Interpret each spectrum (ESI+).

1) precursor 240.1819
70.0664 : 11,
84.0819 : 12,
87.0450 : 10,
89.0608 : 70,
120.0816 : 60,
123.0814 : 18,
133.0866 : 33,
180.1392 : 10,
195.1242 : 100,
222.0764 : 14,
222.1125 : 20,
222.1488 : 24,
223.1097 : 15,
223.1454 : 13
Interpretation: Tentative composition C10H26NO5+. Confidence 0.69. Eluted at 154 s.
Assigned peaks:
195.1242 C8H19O5+ loss of C2H7N
89.0608 C4H9O2+
87.0450 C4H7O2+

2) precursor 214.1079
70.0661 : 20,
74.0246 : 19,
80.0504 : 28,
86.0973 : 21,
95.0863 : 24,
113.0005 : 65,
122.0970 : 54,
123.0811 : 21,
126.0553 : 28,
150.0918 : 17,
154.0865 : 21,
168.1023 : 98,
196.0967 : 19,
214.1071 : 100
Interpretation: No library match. No formula scored well. Losses from the precursor: H2O to 196.0967, CH2O2 to 168.1023, C2H4O2 to 154.0865, CH2O2 + H2O to 150.0918. Low-mass fragments fit 122.0970 C8H12N+, 95.0863 C7H11+, 86.0973 C5H12N+, 80.0504 C5H6N+, 74.0246 C2H4NO2+, 70.0661 C4H8N+. Often a marker: 86.0973 (leucine or isoleucine immonium), 70.0661 (proline immonium); isomers are possible. Eluted at 131 s.

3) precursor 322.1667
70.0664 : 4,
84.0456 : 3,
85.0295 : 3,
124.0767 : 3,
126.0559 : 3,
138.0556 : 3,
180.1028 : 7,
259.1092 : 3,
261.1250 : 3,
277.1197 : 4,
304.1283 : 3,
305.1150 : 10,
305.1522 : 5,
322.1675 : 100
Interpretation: Tentative composition C17H24NO5+. The call may need more than this one scan. Confidence 0.65. Eluted at 143 s.
Assigned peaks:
322.1675 C17H24NO5+ (precursor)
180.1028 C10H14NO2+
138.0556 C7H8NO2+
126.0559 C6H8NO2+
124.0767 C7H10NO+
85.0295 C4H5O2+
84.0456 C4H6NO+
70.0664 C4H8N+

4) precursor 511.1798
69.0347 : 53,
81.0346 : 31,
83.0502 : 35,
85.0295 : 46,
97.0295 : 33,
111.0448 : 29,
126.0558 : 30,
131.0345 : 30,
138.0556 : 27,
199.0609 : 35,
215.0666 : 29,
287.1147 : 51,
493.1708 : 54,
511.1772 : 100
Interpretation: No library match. Ranked ion formulas (unconfirmed): C19H31N2O14+, score 0.60. Assuming C19H31N2O14+: fragments: 493.1708 C19H29N2O13+, 287.1147 C13H19O7+, 215.0666 C8H11N2O5+, 199.0609 C9H11O5+, 138.0556 C7H8NO2+, 131.0345 C5H7O4+, 126.0558 C6H8NO2+, 111.0448 C6H7O2+, 97.0295 C5H5O2+, 85.0295 C4H5O2+, 83.0502 C5H7O+, 81.0346 C5H5O+, 69.0347 C4H5O+. Losses from the precursor: H2O to 493.1708. Eluted at 145 s.

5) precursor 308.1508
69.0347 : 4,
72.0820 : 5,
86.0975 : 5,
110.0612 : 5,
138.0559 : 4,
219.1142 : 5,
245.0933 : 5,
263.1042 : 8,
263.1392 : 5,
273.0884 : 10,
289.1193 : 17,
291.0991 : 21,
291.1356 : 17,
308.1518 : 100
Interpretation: Tentative composition C16H22NO5+. Another ion of the same compound would help confirm this. Eluted at 150 s.

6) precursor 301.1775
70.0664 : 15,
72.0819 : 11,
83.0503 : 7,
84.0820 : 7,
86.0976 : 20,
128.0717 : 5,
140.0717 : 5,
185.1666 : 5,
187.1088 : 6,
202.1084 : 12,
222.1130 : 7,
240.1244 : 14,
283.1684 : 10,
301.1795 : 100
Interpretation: Tentative composition C14H25N2O5+. The call may need more than this one scan. Confidence 0.66. Eluted at 152 s.
Assigned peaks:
301.1795 C14H25N2O5+ (precursor)
283.1684 C14H23N2O4+ loss of H2O
240.1244 C12H18NO4+ loss of C2H7NO
222.1130 C12H16NO3+ loss of C2H9NO2
202.1084 C9H16NO4+ loss of C5H9NO
187.1088 C8H15N2O3+
185.1666 C10H21N2O+
140.0717 C7H10NO2+
128.0717 C6H10NO2+
86.0976 C5H12N+
84.0820 C5H10N+
83.0503 C5H7O+
72.0819 C4H10N+
70.0664 C4H8N+

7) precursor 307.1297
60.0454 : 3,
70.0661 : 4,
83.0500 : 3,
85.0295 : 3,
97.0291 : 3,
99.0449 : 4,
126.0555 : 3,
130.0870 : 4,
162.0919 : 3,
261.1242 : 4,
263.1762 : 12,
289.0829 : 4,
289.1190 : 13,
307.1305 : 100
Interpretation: Tentative composition C15H19N2O5+. Confidence 0.82. Eluted at 128 s.
Assigned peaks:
307.1305 C15H19N2O5+ (precursor)
289.1190 C15H17N2O4+ loss of H2O
261.1242 C14H17N2O3+ loss of CH2O2
162.0919 C10H12NO+
130.0870 C6H12NO2+
126.0555 C6H8NO2+
99.0449 C5H7O2+
97.0291 C5H5O2+
85.0295 C4H5O2+
83.0500 C5H7O+
70.0661 C4H8N+
60.0454 C2H6NO+

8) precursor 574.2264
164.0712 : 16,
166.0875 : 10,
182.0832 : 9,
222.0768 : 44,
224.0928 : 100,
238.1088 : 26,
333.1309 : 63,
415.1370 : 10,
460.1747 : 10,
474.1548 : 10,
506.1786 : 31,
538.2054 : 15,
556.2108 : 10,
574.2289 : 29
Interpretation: Tentatively gamma-Glutamylmethionine, CSCCC(NC(=O)CCC(N)C(=O)O)C(=O)O (C10H18N2O5S, [2M+NH4]+). Another ion of the same compound would help confirm this. Confidence 0.52. Eluted at 138 s.
Assigned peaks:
574.2289 C20H40N5O10S2+ (precursor)
556.2108 C20H38N5O9S2+ loss of H2O
538.2054 C20H36N5O8S2+ loss of 2 H2O
506.1786 C19H32N5O7S2+ loss of CH8O3
415.1370 C18H27N2O5S2+
224.0928 C11H14NO4+
222.0768 C11H12NO4+
182.0832 C9H12NO3+
166.0875 C9H12NO2+
164.0712 C9H10NO2+

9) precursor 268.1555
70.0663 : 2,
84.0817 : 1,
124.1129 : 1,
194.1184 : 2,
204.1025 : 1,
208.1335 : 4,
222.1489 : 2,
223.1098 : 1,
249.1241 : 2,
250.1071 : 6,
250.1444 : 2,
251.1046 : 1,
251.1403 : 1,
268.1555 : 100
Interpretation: Tentative composition C14H22NO4+. Confidence 0.75. Eluted at 150 s.
Assigned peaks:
268.1555 C14H22NO4+ (precursor)
250.1444 C14H20NO3+ loss of H2O
222.1489 C13H20NO2+ loss of CH2O2
208.1335 C12H18NO2+ loss of C2H4O2
204.1025 C12H14NO2+ loss of C2H8O2
194.1184 C11H16NO2+ loss of C3H6O2
124.1129 C8H14N+
84.0817 C5H10N+
70.0663 C4H8N+

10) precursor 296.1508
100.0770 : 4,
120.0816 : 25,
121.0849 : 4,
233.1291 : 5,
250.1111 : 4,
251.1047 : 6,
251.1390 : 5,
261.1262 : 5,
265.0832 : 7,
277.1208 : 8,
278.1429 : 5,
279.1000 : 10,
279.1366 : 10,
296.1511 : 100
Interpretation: Tentative composition C15H22NO5+. Another ion of the same compound would help confirm this. Eluted at 147 s.

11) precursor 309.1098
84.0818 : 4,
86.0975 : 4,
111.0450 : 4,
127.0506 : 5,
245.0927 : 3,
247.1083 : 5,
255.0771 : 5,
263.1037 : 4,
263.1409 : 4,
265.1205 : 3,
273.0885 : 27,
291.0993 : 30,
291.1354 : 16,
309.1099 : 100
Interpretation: Likely formula C14H16N2O6 ([M+H]+, ion C14H17N2O6+). Confidence 0.78. Eluted at 139 s.
Assigned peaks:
309.1099 C14H17N2O6+ (precursor)
291.0993 C14H15N2O5+ loss of H2O
273.0885 C14H13N2O4+ loss of 2 H2O
265.1205 C13H17N2O4+ loss of CO2
263.1037 C13H15N2O4+ loss of CH2O2
255.0771 C14H11N2O3+ loss of 3 H2O
247.1083 C13H15N2O3+ loss of CH2O3
245.0927 C13H13N2O3+ loss of CH2O2 + H2O
127.0506 C5H7N2O2+
111.0450 C6H7O2+
86.0975 C5H12N+
84.0818 C5H10N+

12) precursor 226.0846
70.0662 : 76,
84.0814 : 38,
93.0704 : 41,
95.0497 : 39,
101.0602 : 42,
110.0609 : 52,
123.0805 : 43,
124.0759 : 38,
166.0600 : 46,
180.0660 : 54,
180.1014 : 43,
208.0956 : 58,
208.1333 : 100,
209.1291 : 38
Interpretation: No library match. No formula scored well. Low-mass fragments fit 110.0609 C6H8NO+, 93.0704 C7H9+, 84.0814 C5H10N+, 70.0662 C4H8N+. Often a marker: 84.0814 (lysine or pipecolate immonium), 70.0662 (proline immonium); isomers are possible. Eluted at 128 s.

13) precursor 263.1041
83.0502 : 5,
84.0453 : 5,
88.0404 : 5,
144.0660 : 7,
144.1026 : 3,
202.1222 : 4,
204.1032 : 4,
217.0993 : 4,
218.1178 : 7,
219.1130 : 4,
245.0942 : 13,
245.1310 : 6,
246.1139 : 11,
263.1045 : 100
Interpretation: Tentative composition C13H15N2O4+. Confidence 0.84. Eluted at 149 s.
Assigned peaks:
263.1045 C13H15N2O4+ (precursor)
245.0942 C13H13N2O3+ loss of H2O
219.1130 C12H15N2O2+ loss of CO2
217.0993 C12H13N2O2+ loss of CH2O2
204.1032 C12H14NO2+ loss of CHNO2
144.0660 C6H10NO3+
88.0404 C3H6NO2+
84.0453 C4H6NO+
83.0502 C5H7O+

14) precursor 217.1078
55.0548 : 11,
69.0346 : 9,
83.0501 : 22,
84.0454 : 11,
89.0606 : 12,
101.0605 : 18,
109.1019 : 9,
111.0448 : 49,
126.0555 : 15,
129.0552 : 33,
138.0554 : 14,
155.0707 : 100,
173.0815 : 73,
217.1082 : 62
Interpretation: Tentatively Lactone G (AA-DEG), O=C1CCCCC(=O)OCCOCCO1 or a related isomer (C10H16O5, [M+H]+). Confidence 0.60. Eluted at 127 s.
Assigned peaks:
217.1082 C10H17O5+ (precursor)
173.0815 C8H13O4+ loss of C2H4O
155.0707 C8H11O3+ loss of C2H6O2
129.0552 C6H9O3+ loss of C4H8O2
111.0448 C6H7O2+
109.1019 C8H13+
101.0605 C5H9O2+
89.0606 C4H9O2+
83.0501 C5H7O+
69.0346 C4H5O+
55.0548 C4H7+
Possible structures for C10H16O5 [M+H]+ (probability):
40% Lactone G (AA-DEG), O=C1CCCCC(=O)OCCOCCO1
60% not listed

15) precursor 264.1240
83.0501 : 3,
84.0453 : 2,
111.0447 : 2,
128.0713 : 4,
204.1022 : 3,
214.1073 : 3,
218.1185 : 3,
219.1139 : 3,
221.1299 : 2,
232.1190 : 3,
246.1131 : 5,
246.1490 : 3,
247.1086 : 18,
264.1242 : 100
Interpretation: The ion is C14H18NO4+. Confidence 0.99. Eluted at 130 s.
Assigned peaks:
264.1242 C14H18NO4+ (precursor)
246.1131 C14H16NO3+ loss of H2O
218.1185 C13H16NO2+ loss of CH2O2
204.1022 C12H14NO2+ loss of C2H4O2
128.0713 C6H10NO2+
111.0447 C6H7O2+
84.0453 C4H6NO+
83.0501 C5H7O+

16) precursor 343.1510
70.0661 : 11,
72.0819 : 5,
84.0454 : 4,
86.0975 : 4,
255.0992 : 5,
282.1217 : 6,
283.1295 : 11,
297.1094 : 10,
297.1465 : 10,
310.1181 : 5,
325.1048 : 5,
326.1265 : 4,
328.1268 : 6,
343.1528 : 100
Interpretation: Likely formula C15H22N2O7 ([M+H]+, ion C15H23N2O7+). Confidence 0.79. Eluted at 129 s.
Assigned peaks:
343.1528 C15H23N2O7+ (precursor)
328.1268 C14H20N2O7+•
326.1265 C15H20NO7+ loss of NH3
310.1181 C14H18N2O6+•
297.1465 C14H21N2O5+ loss of CH2O2
297.1094 C13H17N2O6+ loss of C2H6O
283.1295 C13H19N2O5+ loss of C2H4O2
282.1217 C13H18N2O5+•
255.0992 C11H15N2O5+ loss of C4H8O2
86.0975 C5H12N+
84.0454 C4H6NO+
72.0819 C4H10N+
70.0661 C4H8N+

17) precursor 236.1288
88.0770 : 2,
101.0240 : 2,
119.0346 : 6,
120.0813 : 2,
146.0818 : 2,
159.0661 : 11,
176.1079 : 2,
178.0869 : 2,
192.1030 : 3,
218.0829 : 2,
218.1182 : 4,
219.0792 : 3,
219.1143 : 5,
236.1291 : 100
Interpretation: Tentative composition C13H18NO3+. This scan alone may not settle the call. Confidence 0.86. Eluted at 134 s.
Assigned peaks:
236.1291 C13H18NO3+ (precursor)
218.1182 C13H16NO2+ loss of H2O
192.1030 C11H14NO2+ loss of C2H4O
178.0869 C10H12NO2+ loss of C3H6O
176.1079 C11H14NO+ loss of C2H4O2
146.0818 C6H12NO3+ loss of C7H6
120.0813 C8H10N+
101.0240 C4H5O3+
88.0770 C4H10NO+

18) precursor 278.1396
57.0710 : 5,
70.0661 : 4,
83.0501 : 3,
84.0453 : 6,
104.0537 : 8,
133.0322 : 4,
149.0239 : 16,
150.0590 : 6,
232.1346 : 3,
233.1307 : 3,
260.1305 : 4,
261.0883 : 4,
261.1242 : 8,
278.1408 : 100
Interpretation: Tentative composition C15H20NO4+. Confidence 0.88. Eluted at 133 s.
Assigned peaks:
278.1408 C15H20NO4+ (precursor)
260.1305 C15H18NO3+ loss of H2O
232.1346 C14H18NO2+ loss of CH2O2
149.0239 C8H5O3+
84.0453 C4H6NO+
83.0501 C5H7O+
70.0661 C4H8N+
57.0710 C4H9+

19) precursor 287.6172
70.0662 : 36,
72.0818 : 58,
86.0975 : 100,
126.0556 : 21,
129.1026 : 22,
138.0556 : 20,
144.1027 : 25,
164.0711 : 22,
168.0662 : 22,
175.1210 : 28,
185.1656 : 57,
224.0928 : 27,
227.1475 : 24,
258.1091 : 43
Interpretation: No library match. No formula scored well. Low-mass fragments fit 86.0975 C5H12N+, 72.0818 C4H10N+, 70.0662 C4H8N+. Often a marker: 86.0975 (leucine or isoleucine immonium), 70.0662 (proline immonium); isomers are possible. Eluted at 138 s.

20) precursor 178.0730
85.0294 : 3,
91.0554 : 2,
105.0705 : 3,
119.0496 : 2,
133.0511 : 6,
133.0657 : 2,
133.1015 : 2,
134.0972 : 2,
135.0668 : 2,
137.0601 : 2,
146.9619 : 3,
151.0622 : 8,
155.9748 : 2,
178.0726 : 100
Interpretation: Tentative composition C7H8N5O+. Eluted at 126 s.

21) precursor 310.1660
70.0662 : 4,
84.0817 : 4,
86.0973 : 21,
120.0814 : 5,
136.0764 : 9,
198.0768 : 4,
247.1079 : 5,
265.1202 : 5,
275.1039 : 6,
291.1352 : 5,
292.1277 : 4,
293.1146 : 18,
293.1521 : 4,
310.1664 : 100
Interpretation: Tentative composition C16H24NO5+. Confidence 0.88. Eluted at 129 s.
Assigned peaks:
310.1664 C16H24NO5+ (precursor)
198.0768 C9H12NO4+
136.0764 C8H10NO+
120.0814 C8H10N+
86.0973 C5H12N+
84.0817 C5H10N+
70.0662 C4H8N+

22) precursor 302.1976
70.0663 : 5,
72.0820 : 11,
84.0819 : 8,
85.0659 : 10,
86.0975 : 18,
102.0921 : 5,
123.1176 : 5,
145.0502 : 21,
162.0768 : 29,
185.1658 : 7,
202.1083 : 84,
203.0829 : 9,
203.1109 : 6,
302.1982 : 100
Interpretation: Tentatively CC1(C)CC(O)CC(C)(C)N1CCOC(=O)CCC(=O)O or a related isomer (C15H27NO5, [M+H]+). Confidence 0.52. Eluted at 158 s.
Assigned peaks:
302.1982 C15H28NO5+ (precursor)
202.1083 C9H16NO4+
162.0768 C6H12NO4+
145.0502 C6H9O4+
123.1176 C9H15+
102.0921 C5H12NO+
86.0975 C5H12N+
85.0659 C5H9O+
84.0819 C5H10N+
72.0820 C4H10N+
70.0663 C4H8N+
Possible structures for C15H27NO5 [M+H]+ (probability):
40% CC1(C)CC(O)CC(C)(C)N1CCOC(=O)CCC(=O)O
60% not listed

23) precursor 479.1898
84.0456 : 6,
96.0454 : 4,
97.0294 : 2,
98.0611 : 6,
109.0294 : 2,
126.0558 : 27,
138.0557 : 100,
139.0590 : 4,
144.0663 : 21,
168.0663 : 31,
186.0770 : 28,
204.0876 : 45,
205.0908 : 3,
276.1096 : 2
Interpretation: Likely (NAG)(NAM)-None, CC(=O)NC1C(OC2C(CO)OC(O)C(NC(C)=O)C2OC(C)C(=O)O)OC(CO)C(O)C1O or a close isomer (C19H32N2O13, [M+H-H2O]+). Class: Organooxygen compounds. Confidence 0.82. Eluted at 144 s.
Assigned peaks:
204.0876 C8H14NO5+
186.0770 C8H12NO4+
168.0663 C8H10NO3+
144.0663 C6H10NO3+
138.0557 C7H8NO2+
126.0558 C6H8NO2+
98.0611 C5H8NO+
84.0456 C4H6NO+
Possible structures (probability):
48% (NAG)(NAM)-None, CC(=O)NC1C(OC2C(CO)OC(O)C(NC(C)=O)C2OC(C)C(=O)O)OC(CO)C(O)C1O as [M+H-H2O]+
7% (NAG)(anNAM)-None, CC(=O)NC1C(OC2C3COC(O3)C(NC(C)=O)C2OC(C)C(=O)O)OC(CO)C(O)C1O as [M+H]+
7% beta-MurNAc-(1->4)-GlcpNAc, CC(=O)NC1C(O)OC(CO)C(OC2OC(CO)C(O)C(OC(C)C(=O)O)C2NC(C)=O)C1O as [M+H-H2O]+
3% CC(=O)NC1C(OC(=O)C(C)OC2C(O)C(CO)OC(O)C2NC(C)=O)OC(CO)C(O)C1O as [M+H-H2O]+
35% not listed

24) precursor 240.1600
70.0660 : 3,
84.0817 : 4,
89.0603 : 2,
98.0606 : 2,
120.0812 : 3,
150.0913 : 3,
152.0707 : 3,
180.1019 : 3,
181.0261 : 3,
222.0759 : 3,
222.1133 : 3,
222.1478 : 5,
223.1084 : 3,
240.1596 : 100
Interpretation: Tentative composition C13H22NO3+. Confidence 0.89. Eluted at 132 s.
Assigned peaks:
240.1596 C13H22NO3+ (precursor)
180.1019 C10H14NO2+ loss of C3H8O
152.0707 C8H10NO2+ loss of C5H12O
150.0913 C9H12NO+ loss of C4H10O2
120.0812 C8H10N+
98.0606 C5H8NO+
84.0817 C5H10N+
70.0660 C4H8N+

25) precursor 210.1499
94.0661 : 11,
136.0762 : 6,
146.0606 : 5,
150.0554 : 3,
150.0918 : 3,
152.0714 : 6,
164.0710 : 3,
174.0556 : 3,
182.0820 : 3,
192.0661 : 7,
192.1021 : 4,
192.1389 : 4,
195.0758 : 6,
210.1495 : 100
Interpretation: Likely formula C12H19NO2 ([M+H]+, ion C12H20NO2+). Eluted at 159 s.

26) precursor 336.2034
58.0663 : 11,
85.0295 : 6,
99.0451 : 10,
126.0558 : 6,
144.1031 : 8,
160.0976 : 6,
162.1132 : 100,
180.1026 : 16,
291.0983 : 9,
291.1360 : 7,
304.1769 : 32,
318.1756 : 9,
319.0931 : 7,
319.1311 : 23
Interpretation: Likely formula C15H29NO7 ([M+H]+, ion C15H30NO7+). Confidence 0.73. Eluted at 153 s.
Assigned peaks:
304.1769 C14H26NO6+ loss of CH4O
180.1026 C10H14NO2+
162.1132 C7H16NO3+
160.0976 C7H14NO3+
144.1031 C7H14NO2+
126.0558 C6H8NO2+
99.0451 C5H7O2+
85.0295 C4H5O2+
58.0663 C3H8N+

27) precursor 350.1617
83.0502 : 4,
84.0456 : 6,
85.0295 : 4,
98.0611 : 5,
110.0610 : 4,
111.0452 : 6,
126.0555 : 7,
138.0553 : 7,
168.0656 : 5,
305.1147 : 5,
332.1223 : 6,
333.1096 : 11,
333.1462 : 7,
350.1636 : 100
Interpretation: Tentative composition C18H24NO6+. The call may need more than this one scan. Confidence 0.52. Eluted at 150 s.
Assigned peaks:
350.1636 C18H24NO6+ (precursor)
168.0656 C8H10NO3+
138.0553 C7H8NO2+
126.0555 C6H8NO2+
111.0452 C6H7O2+
110.0610 C6H8NO+
98.0611 C5H8NO+
85.0295 C4H5O2+
84.0456 C4H6NO+
83.0502 C5H7O+

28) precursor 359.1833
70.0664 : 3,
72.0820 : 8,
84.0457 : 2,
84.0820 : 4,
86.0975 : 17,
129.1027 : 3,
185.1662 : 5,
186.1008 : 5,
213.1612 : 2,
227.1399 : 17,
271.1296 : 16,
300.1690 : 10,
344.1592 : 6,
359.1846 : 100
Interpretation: Likely formula C16H26N2O7 ([M+H]+, ion C16H27N2O7+). Confidence 0.84. Eluted at 157 s.
Assigned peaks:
359.1846 C16H27N2O7+ (precursor)
344.1592 C15H24N2O7+•
300.1690 C14H24N2O5+•
271.1296 C12H19N2O5+ loss of C4H8O2
227.1399 C11H19N2O3+
213.1612 C11H21N2O2+
185.1662 C10H21N2O+
129.1027 C6H13N2O+
86.0975 C5H12N+
84.0820 C5H10N+
84.0457 C4H6NO+
72.0820 C4H10N+
70.0664 C4H8N+

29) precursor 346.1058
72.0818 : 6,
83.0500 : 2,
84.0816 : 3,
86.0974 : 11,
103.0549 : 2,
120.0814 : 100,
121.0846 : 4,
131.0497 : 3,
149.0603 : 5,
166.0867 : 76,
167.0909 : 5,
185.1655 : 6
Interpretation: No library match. Ranked ion formulas (unconfirmed): C16H16N3O6+, score 0.34. Low-mass fragments fit 120.0814 C8H10N+, 86.0974 C5H12N+, 72.0818 C4H10N+. Often a marker: 120.0814 (phenylalanine immonium); isomers are possible. Eluted at 132 s.

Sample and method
Source given for the study: environmental samples
Extract: PPL solid-phase extraction
Method: laboratory 12
Material: algae extract 45% in marine DOM
Dataset: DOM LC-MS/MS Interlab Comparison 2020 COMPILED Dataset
